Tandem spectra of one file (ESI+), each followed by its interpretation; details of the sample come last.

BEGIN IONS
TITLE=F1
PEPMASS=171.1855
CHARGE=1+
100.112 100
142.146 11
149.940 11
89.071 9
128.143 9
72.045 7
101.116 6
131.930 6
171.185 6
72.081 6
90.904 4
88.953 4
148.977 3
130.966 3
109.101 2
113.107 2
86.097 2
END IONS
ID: C10H23N2+; most likely C10H22N2 as [M+H]+. No structure assigned. Estimated probability 0.88. RT 4.9 min.
Peak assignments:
- 72.081 = C4H10N+ (C6H13N lost)
- 100.112 = C6H14N+ (C4H9N lost)
- 128.143 = C8H18N+ (C2H5N lost)
- 171.185 = C10H23N2+ (precursor)
Ranked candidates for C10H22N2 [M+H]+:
- N,N,N',N'-tetraethylethene-1,2-diamine, CCN(C=CN(CC)CC)CC, p=0.17
- none of these, p=0.83

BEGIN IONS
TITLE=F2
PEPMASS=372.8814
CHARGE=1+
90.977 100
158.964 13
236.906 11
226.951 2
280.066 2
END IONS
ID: Reads as inorganic or metal-containing ion. Estimated probability 0.80. RT 4.9 min.

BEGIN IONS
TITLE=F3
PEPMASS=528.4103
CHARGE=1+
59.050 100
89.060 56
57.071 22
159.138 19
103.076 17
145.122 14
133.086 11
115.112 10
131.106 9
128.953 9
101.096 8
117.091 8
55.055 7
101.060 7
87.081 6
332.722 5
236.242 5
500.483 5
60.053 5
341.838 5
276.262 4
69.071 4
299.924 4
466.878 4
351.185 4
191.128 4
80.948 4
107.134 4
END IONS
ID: C26H58NO9+; most likely C26H54O9 as [M+NH4]+. No structure assigned. Class: Organooxygen compounds. Estimated probability 0.79. RT 4.9 min.
Peak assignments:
- 55.055 = C4H7+
- 57.071 = C4H9+
- 59.050 = C3H7O+
- 69.071 = C5H9+
- 87.081 = C5H11O+
- 89.060 = C4H9O2+
- 101.060 = C5H9O2+
- 101.096 = C6H13O+
- 103.076 = C5H11O2+
- 115.112 = C7H15O+
- 117.091 = C6H13O2+
- 131.106 = C7H15O2+
- 133.086 = C6H13O3+
- 145.122 = C8H17O2+
- 159.138 = C9H19O2+
- 191.128 = C9H19O4+

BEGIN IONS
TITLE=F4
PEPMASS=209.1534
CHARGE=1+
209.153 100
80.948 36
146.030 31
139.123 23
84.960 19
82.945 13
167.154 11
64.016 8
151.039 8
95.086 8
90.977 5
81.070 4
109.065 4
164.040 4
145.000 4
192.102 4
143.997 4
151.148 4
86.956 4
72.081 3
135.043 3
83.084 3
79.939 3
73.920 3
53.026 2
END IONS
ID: The ion is C13H21O2+. This scan alone may not settle the call. Much of the strong signal is not assigned to this ion. RT 4.9 min.

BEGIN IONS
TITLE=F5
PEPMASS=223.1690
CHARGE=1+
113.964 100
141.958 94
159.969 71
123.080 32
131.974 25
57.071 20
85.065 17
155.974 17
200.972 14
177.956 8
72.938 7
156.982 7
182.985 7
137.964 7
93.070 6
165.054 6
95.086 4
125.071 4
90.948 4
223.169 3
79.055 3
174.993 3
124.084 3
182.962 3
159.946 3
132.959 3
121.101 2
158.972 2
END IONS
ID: C14H23O2+; most likely C14H22O2 as [M+H]+. No structure assigned. Much of the strong signal is not assigned to this ion. RT 4.9 min.

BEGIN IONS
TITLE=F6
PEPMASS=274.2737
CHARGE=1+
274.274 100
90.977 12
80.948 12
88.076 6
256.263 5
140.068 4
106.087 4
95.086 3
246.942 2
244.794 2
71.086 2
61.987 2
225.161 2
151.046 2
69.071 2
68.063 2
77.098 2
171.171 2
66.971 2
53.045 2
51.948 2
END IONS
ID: The ion is C16H36NO2+. RT 5.0 min.

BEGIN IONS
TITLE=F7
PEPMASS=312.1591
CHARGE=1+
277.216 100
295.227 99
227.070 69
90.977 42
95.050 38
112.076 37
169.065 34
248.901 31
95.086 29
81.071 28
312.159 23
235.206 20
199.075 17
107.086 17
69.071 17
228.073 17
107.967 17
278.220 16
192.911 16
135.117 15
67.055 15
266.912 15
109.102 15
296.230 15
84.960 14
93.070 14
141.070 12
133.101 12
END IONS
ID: Tentative composition C19H22NO3+. RT 5.0 min.

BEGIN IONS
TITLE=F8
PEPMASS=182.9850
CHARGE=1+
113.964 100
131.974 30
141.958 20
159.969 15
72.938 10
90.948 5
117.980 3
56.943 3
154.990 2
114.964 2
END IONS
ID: Reads as inorganic or metal-containing ion. Estimated probability 0.80. RT 5.0 min.

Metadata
Species: Homo sapiens
Instrument: Q Exactive
This injection: material: blood plasma
Dataset: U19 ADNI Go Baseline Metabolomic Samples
